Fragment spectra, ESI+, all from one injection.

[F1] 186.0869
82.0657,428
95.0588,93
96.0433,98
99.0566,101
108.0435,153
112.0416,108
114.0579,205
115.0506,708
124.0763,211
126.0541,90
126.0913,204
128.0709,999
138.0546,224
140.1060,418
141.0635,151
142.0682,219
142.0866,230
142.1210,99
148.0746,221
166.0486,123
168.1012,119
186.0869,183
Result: Tentative composition C7H12N3O3+. Eluted at 0.3 min.

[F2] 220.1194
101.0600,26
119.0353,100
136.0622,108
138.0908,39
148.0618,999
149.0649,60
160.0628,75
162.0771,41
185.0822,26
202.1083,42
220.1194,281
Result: Tentatively Zeatin, CC(=CCNc1nc[nH]c2ncnc1-2)CO (C10H13N5O, [M+H]+). Eluted at 0.3 min.
Chance of each structure for C10H13N5O [M+H]+: 58% Zeatin, CC(=CCNc1nc[nH]c2ncnc1-2)CO; 9% 3-ethyl-1-(7H-purin-6-yl)azetidin-3-ol, CCC1(O)CN(c2ncnc3nc[nH]c23)C1; 33% something else
Annotated peaks: 119.0353 C5H3N4+; 136.0622 C5H6N5+; 148.0618 C6H6N5+; 160.0628 C7H6N5+; 162.0771 C7H8N5+; 202.1083 C10H12N5+; 220.1194 precursor

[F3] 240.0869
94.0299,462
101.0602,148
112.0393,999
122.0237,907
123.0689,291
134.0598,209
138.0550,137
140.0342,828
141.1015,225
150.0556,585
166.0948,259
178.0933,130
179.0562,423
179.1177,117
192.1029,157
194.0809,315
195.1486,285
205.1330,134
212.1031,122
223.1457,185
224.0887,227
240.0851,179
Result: Ion C11H14NO5+, likely [M+H]+ of C11H13NO5; structure open. Class: Pyridines and derivatives. This scan alone may not settle the call. Eluted at 0.4 min.
Annotated peaks: 94.0299 C5H4NO+; 101.0602 C5H9O2+; 112.0393 C5H6NO2+; 122.0237 C6H4NO2+; 134.0598 C8H8NO+; 138.0550 C7H8NO2+; 140.0342 C6H6NO3+; 150.0556 C8H8NO2+; 194.0809 C10H12NO3+; 240.0851 precursor

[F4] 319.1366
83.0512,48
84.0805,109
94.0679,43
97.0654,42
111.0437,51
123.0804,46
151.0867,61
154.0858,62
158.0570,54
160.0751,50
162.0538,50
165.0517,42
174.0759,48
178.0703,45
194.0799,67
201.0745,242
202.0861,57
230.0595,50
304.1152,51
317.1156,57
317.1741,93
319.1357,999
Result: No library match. Formula: undetermined. Small ions: 84.0805 C5H10N+. Commonly read as 84.0805 (lysine or pipecolate immonium), though other structures fit. Eluted at 0.4 min.

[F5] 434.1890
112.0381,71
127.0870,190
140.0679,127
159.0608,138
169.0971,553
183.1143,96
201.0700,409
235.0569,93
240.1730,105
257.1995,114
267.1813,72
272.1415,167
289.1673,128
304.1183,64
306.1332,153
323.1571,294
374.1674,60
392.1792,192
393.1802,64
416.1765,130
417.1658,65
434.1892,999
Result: Ion C17H32N5O4S2+, likely [M+H]+ of C17H31N5O4S2; structure open. Class: Carboxylic acids and derivatives. Eluted at 0.4 min.
Annotated peaks: 127.0870 C6H11N2O+; 169.0971 C8H13N2O2+; 183.1143 C9H15N2O2+; 267.1813 C13H23N4O2+; 306.1332 C12H24N3O2S2+; 374.1674 C15H28N5O2S2+; 392.1792 C15H30N5O3S2+; 416.1765 C17H30N5O3S2+; 417.1658 C17H29N4O4S2+; 434.1892 precursor

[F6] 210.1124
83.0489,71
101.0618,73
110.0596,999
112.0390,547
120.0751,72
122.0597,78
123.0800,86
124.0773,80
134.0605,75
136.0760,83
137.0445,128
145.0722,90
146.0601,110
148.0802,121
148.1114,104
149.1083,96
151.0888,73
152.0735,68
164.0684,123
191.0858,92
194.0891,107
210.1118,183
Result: Ion C11H16NO3+, likely [M+H]+ of C11H15NO3; structure open. Eluted at 0.4 min.
Annotated peaks: 83.0489 C5H7O+; 110.0596 C6H8NO+; 112.0390 C5H6NO2+; 122.0597 C7H8NO+; 123.0800 C8H11O+; 124.0773 C7H10NO+; 134.0605 C8H8NO+; 136.0760 C8H10NO+; 146.0601 C9H8NO+; 148.1114 C10H14N+; 210.1118 precursor

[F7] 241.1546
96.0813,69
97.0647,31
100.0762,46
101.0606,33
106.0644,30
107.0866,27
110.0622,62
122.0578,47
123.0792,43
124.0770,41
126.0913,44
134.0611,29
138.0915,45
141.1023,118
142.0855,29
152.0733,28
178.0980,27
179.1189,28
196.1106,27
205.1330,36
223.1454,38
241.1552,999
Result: Tentative composition C12H21N2O3+. Eluted at 0.5 min.
Annotated peaks: 96.0813 C6H10N+; 97.0647 C6H9O+; 100.0762 C5H10NO+; 101.0606 C5H9O2+; 106.0644 C7H8N+; 107.0866 C8H11+; 124.0770 C7H10NO+; 126.0913 C7H12NO+; 138.0915 C8H12NO+; 141.1023 C7H13N2O+; 142.0855 C7H12NO2+; 179.1189 C10H15N2O+; 205.1330 C12H17N2O+; 223.1454 C12H19N2O2+; 241.1552 precursor

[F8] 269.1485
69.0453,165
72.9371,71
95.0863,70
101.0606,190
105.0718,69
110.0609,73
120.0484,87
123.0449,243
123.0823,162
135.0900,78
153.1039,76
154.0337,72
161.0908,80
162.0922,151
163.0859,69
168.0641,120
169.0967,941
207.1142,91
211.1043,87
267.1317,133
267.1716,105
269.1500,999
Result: Tentative composition C13H21N2O4+. This scan alone may not settle the call. Eluted at 0.6 min.
Annotated peaks: 69.0453 C3H5N2+; 95.0863 C7H11+; 101.0606 C5H9O2+; 110.0609 C6H8NO+; 123.0449 C7H7O2+; 153.1039 C8H13N2O+; 162.0922 C10H12NO+; 163.0859 C9H11N2O+; 169.0967 C8H13N2O2+; 207.1142 C11H15N2O2+; 269.1500 precursor

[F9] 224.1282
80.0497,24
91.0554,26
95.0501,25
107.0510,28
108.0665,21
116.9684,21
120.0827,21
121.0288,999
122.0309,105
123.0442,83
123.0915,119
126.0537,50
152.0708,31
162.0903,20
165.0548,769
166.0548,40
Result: Ion C12H18NO3+, likely [M]+ of C12H18NO3; structure open. Eluted at 0.7 min.
Chance of each structure for C12H18NO3 [M]+: 29% 4-Hydroxybenzoylcholine, C[N+](C)(C)CCOC(=O)c1ccc(O)cc1; 71% something else
Annotated peaks: 121.0288 C7H5O2+; 123.0442 C7H7O2+; 165.0548 C9H9O3+

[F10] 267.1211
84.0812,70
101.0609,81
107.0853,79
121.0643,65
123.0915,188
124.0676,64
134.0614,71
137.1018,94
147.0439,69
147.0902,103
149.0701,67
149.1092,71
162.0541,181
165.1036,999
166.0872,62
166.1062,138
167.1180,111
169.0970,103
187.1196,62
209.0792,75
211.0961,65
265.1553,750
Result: Tentative composition C14H19O5+. This spectrum alone may not be enough to confirm it. Much of the strong signal is not assigned to this ion. Eluted at 0.7 min.

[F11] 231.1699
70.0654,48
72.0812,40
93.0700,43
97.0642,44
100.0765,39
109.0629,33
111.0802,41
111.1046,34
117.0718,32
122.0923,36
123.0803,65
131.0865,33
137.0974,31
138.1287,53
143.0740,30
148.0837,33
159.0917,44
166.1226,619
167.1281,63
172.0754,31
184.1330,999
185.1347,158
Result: [M+H]+ of C11H22N2O3; a weak lead is ValylIsoleucine, CCC(C)C(NC(=O)C(N)C(C)C)C(=O)O or something close to it. Class: Carboxylic acids and derivatives. This scan alone may not settle the call. Eluted at 0.8 min.
Annotated peaks: 70.0654 C4H8N+; 72.0812 C4H10N+; 93.0700 C7H9+; 97.0642 C6H9O+; 111.0802 C7H11O+; 123.0803 C8H11O+; 138.1287 C9H16N+; 166.1226 C10H16NO+; 184.1330 C10H18NO2+

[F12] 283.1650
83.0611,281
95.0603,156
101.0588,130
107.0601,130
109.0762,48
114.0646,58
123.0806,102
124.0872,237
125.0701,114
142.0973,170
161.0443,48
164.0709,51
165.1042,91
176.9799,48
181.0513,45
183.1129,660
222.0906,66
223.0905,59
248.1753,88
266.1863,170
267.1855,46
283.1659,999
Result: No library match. Candidate ion formulas, none certain: C14H23N2O4+ (63% of fragment height). Small ions: 109.0762 C6H9N2+, 95.0603 C5H7N2+, 83.0611 C4H7N2+. Eluted at 1.0 min.

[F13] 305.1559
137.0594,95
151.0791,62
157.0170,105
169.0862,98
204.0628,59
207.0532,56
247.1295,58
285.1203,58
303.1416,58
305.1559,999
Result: Tentative composition C12H26NaO7+. This ion alone may not settle the call. Eluted at 2.1 min.

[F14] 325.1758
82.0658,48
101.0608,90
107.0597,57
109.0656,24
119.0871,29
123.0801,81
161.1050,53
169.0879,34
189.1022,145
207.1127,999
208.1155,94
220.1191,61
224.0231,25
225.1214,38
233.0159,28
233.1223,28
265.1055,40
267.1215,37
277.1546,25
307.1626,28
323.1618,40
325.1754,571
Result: Tentative composition C16H25N2O5+. This spectrum alone may not be enough to confirm it. Eluted at 2.2 min.
Annotated peaks: 82.0658 C5H8N+; 101.0608 C5H9O2+; 107.0597 C6H7N2+; 123.0801 C8H11O+; 189.1022 C11H13N2O+; 207.1127 C11H15N2O2+; 220.1191 C9H18NO5+; 265.1055 C14H17O5+; 325.1754 precursor

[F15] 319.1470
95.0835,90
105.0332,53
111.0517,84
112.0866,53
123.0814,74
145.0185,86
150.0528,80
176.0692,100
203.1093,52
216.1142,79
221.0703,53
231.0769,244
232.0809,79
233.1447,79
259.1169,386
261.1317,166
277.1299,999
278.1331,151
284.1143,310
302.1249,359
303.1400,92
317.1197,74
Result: Likely metal adduct ion. Eluted at 2.3 min.

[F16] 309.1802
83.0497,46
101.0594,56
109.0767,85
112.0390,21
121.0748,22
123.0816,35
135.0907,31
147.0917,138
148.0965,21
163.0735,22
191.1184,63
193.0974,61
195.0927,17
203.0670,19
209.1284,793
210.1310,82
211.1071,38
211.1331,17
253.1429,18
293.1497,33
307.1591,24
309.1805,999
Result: Tentative composition C16H25N2O4+. Eluted at 3.1 min.
Annotated peaks: 83.0497 C5H7O+; 101.0594 C5H9O2+; 109.0767 C6H9N2+; 123.0816 C8H11O+; 147.0917 C9H11N2+; 191.1184 C11H15N2O+; 193.0974 C10H13N2O2+; 209.1284 C11H17N2O2+; 211.1071 C10H15N2O3+; 293.1497 C15H21N2O4+; 309.1805 precursor

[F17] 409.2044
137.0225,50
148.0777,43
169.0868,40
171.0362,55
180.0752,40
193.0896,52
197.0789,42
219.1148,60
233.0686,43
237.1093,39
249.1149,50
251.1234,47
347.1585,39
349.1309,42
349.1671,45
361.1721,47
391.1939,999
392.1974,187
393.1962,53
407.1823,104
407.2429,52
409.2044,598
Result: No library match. Formula: undetermined. Losses from the precursor: H2O to 391.1939. Eluted at 3.2 min.

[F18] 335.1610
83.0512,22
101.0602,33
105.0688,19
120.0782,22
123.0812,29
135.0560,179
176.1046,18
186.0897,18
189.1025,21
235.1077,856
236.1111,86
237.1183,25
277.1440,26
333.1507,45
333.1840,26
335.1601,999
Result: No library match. Candidate ion formulas, none certain: C14H27N2O5S+ (83% of fragment height). Eluted at 3.2 min.

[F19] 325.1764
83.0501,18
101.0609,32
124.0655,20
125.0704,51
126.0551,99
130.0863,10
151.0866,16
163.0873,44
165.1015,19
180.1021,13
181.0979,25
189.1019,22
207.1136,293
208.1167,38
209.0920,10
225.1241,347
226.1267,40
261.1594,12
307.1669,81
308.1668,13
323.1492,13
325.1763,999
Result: Ion C16H25N2O5+, likely [M+H]+ of C16H24N2O5; structure open. This scan alone may not settle the call. Eluted at 3.2 min.
Annotated peaks: 83.0501 C5H7O+; 101.0609 C5H9O2+; 125.0704 C6H9N2O+; 126.0551 C6H8NO2+; 151.0866 C8H11N2O+; 163.0873 C9H11N2O+; 165.1015 C9H13N2O+; 181.0979 C9H13N2O2+; 189.1019 C11H13N2O+; 207.1136 C11H15N2O2+; 225.1241 C11H17N2O3+; 307.1669 C16H23N2O4+; 325.1763 precursor

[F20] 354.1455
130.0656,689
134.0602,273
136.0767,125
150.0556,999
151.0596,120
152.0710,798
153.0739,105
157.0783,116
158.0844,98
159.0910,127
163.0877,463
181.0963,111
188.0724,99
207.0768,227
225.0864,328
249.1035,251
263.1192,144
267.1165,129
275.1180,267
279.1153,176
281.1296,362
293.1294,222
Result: Ion C19H20N3O4+, likely [M+H]+ of C19H19N3O4; structure open. Eluted at 3.2 min.
Chance of each structure for C19H19N3O4 [M+H]+: 46% Cc1ncc(CO)c(C2NC(C(=O)O)Cc3c2[nH]c2ccccc32)c1O; 9% Cc1ncc(CO)c(C=NC(Cc2c[nH]c3ccccc23)C(=O)O)c1O; 3% O=C(O)C1=CC(=CC=NC(Cc2c[nH]c3ccccc23)C(=O)O)CCN1; 42% something else
Annotated peaks: 130.0656 C9H8N+; 134.0602 C8H8NO+; 136.0767 C8H10NO+; 150.0556 C8H8NO2+; 152.0710 C8H10NO2+; 159.0910 C10H11N2+; 163.0877 C9H11N2O+; 181.0963 C9H13N2O2+; 188.0724 C11H10NO2+; 207.0768 C10H11N2O3+; 225.0864 C10H13N2O4+; 249.1035 C16H13N2O+; 263.1192 C17H15N2O+; 275.1180 C18H15N2O+; 279.1153 C17H15N2O2+; 281.1296 C17H17N2O2+; 293.1294 C18H17N2O2+

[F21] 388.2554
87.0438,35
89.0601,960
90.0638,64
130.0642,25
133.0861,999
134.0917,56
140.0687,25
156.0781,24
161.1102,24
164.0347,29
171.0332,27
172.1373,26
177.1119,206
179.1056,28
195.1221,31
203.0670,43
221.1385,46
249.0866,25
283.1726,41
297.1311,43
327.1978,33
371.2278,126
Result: [M+NH4]+ of C16H34O9, probably Octaethylene glycol, OCCOCCOCCOCCOCCOCCOCCOCCO. Class: Organooxygen compounds. Eluted at 3.3 min.
Chance of each structure for C16H34O9 [M+NH4]+: 87% Octaethylene glycol, OCCOCCOCCOCCOCCOCCOCCOCCO; 13% something else
Annotated peaks: 89.0601 C4H9O2+; 133.0861 C6H13O3+; 177.1119 C8H17O4+; 371.2278 C16H35O9+

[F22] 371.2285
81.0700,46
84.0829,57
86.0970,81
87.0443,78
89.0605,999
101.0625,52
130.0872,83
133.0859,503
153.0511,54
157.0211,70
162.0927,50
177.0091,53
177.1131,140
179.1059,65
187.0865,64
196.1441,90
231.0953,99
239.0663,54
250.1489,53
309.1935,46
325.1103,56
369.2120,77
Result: Tentatively Octaethylene glycol, OCCOCCOCCOCCOCCOCCOCCOCCO (C16H34O9, [M+H]+). This ion alone may not settle the call. Eluted at 3.3 min.
Annotated peaks: 81.0700 C6H9+; 87.0443 C4H7O2+; 89.0605 C4H9O2+; 133.0859 C6H13O3+; 177.1131 C8H17O4+; 179.1059 C11H15O2+; 309.1935 C14H29O7+

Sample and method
Species: Homo sapiens
Mass spectrometer: maXis
Study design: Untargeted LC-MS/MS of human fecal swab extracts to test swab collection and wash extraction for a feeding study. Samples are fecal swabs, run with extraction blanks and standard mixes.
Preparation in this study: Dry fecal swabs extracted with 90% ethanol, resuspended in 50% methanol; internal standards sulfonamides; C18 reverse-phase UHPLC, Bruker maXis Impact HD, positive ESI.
This injection: material: feces (swab extract); method: C18 RP-UHPLC, positive ESI, Bruker maXis Impact HD; extract: 90% ethanol, resuspended in 50% methanol
Project: feeding study
